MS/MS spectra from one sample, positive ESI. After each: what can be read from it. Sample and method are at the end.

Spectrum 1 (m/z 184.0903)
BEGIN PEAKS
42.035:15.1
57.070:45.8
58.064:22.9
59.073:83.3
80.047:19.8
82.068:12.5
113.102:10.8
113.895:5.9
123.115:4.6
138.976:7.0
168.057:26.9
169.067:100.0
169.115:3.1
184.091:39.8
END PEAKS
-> Tentative composition C8H14N3S+. This spectrum alone may not be enough to confirm it. tR 26.7 min.
Fragment ions: 169.067 C7H11N3S+• | 57.070 C4H9+ loss of C4H5N3S

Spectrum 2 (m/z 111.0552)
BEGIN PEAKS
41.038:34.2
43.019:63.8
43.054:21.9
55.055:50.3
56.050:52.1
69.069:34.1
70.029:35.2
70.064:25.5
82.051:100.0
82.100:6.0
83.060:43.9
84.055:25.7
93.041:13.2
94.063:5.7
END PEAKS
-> The ion is C5H7N2O+. tR 29.0 min.
Fragment ions: 83.060 C4H7N2+ loss of CO | 70.029 C3H4NO+ loss of C2H3N | 56.050 C3H6N+ loss of C2HNO | 55.055 C4H7+ loss of CN2O | 43.054 C3H7+ loss of C2N2O | 43.019 C2H3O+ loss of C3H4N2 | 41.038 C3H5+ loss of C2H2N2O

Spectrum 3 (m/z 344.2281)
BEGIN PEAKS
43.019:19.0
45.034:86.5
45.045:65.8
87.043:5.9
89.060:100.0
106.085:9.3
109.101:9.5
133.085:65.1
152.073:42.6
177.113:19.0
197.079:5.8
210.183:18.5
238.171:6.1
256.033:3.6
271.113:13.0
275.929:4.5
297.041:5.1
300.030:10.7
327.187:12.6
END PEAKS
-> Likely heptaethylene glycol, OCCOCCOCCOCCOCCOCCOCCO (C14H30O8, [M+NH4]+). A better scan would help confirm this. tR 25.8 min.
Chance of each structure for C14H30O8 [M+NH4]+: heptaethylene glycol, OCCOCCOCCOCCOCCOCCOCCO, p=0.83 | not listed, p=0.17
Fragment ions: 133.085 C6H13O3+ | 109.101 C8H13+ | 89.060 C4H9O2+ | 45.034 C2H5O+ | 43.019 C2H3O+

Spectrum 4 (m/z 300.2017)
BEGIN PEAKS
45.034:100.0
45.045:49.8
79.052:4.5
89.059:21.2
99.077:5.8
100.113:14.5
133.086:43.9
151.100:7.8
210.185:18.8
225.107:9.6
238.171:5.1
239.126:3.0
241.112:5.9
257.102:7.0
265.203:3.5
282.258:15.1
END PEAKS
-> Likely Hexaethylene glycol, OCCOCCOCCOCCOCCOCCO (C12H26O7, [M+NH4]+). A better scan would help confirm this. tR 28.7 min.
Chance of each structure for C12H26O7 [M+NH4]+: Hexaethylene glycol, OCCOCCOCCOCCOCCOCCO, p=0.82 | not listed, p=0.18
Fragment ions: 133.086 C6H13O3+ loss of C6H17NO4 | 89.059 C4H9O2+ | 45.034 C2H5O+

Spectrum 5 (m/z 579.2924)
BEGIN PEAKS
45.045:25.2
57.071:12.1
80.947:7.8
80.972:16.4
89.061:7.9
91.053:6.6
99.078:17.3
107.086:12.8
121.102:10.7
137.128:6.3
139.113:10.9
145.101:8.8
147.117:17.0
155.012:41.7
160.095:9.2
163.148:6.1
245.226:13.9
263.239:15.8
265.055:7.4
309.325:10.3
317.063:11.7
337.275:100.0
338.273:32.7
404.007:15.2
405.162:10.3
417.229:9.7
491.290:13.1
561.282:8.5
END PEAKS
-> Tentatively the lipid LPI 18:2 (C27H49O12P, [M+H-H2O]+). tR 25.8 min.
Fragment ions: 561.282 C27H46O10P+ loss of H2O | 337.275 C21H37O3+ | 317.063 C9H18O10P+ | 245.226 C18H29+ | 163.148 C12H19+ | 147.117 C11H15+ | 145.101 C11H13+ | 139.113 C9H15O+ | 121.102 C9H13+ | 107.086 C8H11+ | 91.053 C7H7+

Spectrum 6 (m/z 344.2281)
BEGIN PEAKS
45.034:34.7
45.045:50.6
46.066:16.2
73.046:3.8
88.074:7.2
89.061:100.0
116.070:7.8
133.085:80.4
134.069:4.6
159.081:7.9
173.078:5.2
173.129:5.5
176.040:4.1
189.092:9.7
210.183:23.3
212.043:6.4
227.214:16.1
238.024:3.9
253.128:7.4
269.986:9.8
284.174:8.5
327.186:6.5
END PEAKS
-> Small ions: 46.066 C2H8N+, 45.034 C2H5O+. tR 27.8 min.

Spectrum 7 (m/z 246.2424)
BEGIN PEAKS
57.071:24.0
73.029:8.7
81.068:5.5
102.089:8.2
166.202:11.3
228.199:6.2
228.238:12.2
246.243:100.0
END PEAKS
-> The ion is C14H32NO2+. A better scan would help confirm this. tR 25.8 min.

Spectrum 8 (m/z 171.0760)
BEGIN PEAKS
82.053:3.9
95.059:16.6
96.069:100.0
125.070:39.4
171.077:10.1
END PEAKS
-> Tentatively 1-methyl-5-imidazolelactic acid, Cn1cncc1CC(O)C(=O)O (C7H10N2O3, [M+H]+). Likely class: Azoles. tR 27.1 min.
Chance of each structure for C7H10N2O3 [M+H]+: 1-methyl-5-imidazolelactic acid, Cn1cncc1CC(O)C(=O)O, p=0.62 | 2-hydroxy-3-(1-methylimidazol-4-yl)propanoic acid, Cn1cnc(CC(O)C(=O)O)c1, p=0.07 | not listed, p=0.31
Fragment ions: 171.077 precursor | 125.070 C6H9N2O+ loss of CH2O2 | 95.059 C5H7N2+ loss of C2H4O3

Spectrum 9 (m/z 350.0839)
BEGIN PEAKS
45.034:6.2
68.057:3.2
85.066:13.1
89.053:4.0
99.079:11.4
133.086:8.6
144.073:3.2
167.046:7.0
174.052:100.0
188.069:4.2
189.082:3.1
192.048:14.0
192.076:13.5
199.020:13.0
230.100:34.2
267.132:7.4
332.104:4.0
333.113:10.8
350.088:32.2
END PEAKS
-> Tentatively Acetaminophen glucuronide, CC(=O)Nc1ccc(OC2OC(C(=O)O)C(O)C(O)C2O)cc1 or a related isomer (C14H17NO8, [M+Na]+). Likely class: Organooxygen compounds. tR 26.7 min.
Chance of each structure for C14H17NO8 [M+Na]+: Acetaminophen glucuronide, CC(=O)Nc1ccc(OC2OC(C(=O)O)C(O)C(O)C2O)cc1, p=0.39 | not listed, p=0.61
Fragment ions: 350.088 precursor | 192.048 C4H11NNaO6+ loss of C10H6O2 | 188.069 C9H11NNaO2+ loss of C5H6O6 | 174.052 C8H9NNaO2+ loss of C6H8O6 | 167.046 C10H8NaO+ loss of C4H9NO7 | 133.086 C6H13O3+ | 99.079 C6H11O+ | 45.034 C2H5O+

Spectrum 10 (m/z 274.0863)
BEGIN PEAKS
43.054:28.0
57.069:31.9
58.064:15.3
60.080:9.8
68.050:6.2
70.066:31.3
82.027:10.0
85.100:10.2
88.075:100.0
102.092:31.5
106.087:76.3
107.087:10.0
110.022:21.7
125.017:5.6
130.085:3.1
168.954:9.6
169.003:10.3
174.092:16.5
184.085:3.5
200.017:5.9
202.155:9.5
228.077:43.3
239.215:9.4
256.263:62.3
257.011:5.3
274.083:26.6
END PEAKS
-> Small ions: 106.087 C4H12NO2+, 102.092 C5H12NO+, 88.075 C4H10NO+, 70.066 C4H8N+, 68.050 C4H6N+, 58.064 C3H8N+, 57.069 C4H9+, 43.054 C3H7+. tR 26.4 min.

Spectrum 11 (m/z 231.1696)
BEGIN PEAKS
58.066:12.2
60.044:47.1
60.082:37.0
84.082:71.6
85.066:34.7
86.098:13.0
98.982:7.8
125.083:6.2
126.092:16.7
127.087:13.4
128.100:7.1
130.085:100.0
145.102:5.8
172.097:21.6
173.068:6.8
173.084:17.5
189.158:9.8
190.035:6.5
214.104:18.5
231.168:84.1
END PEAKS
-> Likely formula C11H22N2O3 ([M+H]+, ion C11H23N2O3+). A better scan would help confirm this. tR 28.2 min.
Fragment ions: 231.168 precursor | 172.097 C8H14NO3+ loss of C3H9N | 130.085 C6H12NO2+ loss of C5H11NO | 126.092 C7H12NO+ loss of C4H11NO2 | 85.066 C5H9O+ loss of C6H14N2O2 | 84.082 C5H10N+ loss of C6H13NO3 | 60.044 C2H6NO+ loss of C9H17NO2

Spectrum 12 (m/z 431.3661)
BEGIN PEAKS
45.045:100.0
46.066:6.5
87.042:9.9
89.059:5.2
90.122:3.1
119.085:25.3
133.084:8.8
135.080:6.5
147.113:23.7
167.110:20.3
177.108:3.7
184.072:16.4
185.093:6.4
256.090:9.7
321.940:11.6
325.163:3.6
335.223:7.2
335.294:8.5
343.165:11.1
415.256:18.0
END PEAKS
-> Small ions: 147.113 C6H15N2O2+, 135.080 C9H11O+, 119.085 C9H11+. tR 27.2 min.

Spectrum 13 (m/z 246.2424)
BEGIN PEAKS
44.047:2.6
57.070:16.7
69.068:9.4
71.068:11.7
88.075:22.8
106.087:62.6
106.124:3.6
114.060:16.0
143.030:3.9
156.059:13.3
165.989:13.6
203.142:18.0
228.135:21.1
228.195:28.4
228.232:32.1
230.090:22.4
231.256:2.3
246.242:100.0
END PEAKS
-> The ion is C14H32NO2+. tR 28.6 min.

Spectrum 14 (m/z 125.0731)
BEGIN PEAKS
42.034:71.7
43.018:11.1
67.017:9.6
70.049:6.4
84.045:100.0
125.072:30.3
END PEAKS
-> Small ions: 84.045 C4H6NO+, 42.034 C2H4N+. tR 28.8 min.

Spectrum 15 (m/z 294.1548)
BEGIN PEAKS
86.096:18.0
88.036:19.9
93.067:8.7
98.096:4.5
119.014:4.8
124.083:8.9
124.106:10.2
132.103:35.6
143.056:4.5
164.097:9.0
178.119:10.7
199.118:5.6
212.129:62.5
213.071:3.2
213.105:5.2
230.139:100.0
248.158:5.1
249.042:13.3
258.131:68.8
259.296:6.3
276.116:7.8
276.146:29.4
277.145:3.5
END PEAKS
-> Likely formula C12H23NO7 ([M+H]+, ion C12H24NO7+). tR 26.8 min.

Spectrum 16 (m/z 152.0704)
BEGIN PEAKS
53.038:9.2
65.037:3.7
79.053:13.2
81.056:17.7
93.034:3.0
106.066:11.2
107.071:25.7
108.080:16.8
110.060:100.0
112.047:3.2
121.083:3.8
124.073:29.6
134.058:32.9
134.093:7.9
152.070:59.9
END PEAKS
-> Likely formula C8H9NO2 ([M+H]+, ion C8H10NO2+). A better scan would help confirm this. tR 25.7 min.
Chance of each structure for C8H9NO2 [M+H]+: Acetaminophen, CC(=O)Nc1ccc(O)cc1, p=0.33 | 2-Acetamidophenol, CC(=O)Nc1ccccc1O, p=0.06 | not listed, p=0.61
Fragment ions: 152.070 precursor | 110.060 C6H8NO+ loss of C2H2O | 108.080 C7H10N+ loss of CO2 | 53.038 C4H5+ loss of C4H5NO2

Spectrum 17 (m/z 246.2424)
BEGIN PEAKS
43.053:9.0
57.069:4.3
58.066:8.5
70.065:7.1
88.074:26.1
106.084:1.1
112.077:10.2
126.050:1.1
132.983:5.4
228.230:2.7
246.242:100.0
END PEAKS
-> The ion is C14H32NO2+. tR 27.6 min.

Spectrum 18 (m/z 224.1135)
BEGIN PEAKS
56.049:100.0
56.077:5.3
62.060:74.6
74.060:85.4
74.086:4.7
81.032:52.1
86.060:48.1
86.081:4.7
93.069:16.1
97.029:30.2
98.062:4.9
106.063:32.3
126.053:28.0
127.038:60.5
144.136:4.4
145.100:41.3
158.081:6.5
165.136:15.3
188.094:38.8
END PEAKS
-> Tentative composition C8H18NO6+. A better scan would help confirm this. tR 28.3 min.
Fragment ions: 158.081 C7H12NO3+ loss of CH6O3 | 97.029 C5H5O2+ loss of C3H13NO4 | 86.060 C4H8NO+ loss of C4H10O5 | 74.060 C3H8NO+ loss of C5H10O5 | 62.060 C2H8NO+ loss of C6H10O5 | 56.049 C3H6N+ loss of C5H12O6

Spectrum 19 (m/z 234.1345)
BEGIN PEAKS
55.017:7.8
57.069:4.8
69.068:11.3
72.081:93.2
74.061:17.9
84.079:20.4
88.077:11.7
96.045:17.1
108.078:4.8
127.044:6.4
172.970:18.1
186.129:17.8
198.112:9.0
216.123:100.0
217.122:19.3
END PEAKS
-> Precursor loses C6H10O4 to 88.077. Small ions: 72.081 C4H10N+. tR 29.0 min.

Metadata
Organism: Homo sapiens
Instrument: 6545 Q-TOF LC/MS
Dose: 10 uL injection
Title: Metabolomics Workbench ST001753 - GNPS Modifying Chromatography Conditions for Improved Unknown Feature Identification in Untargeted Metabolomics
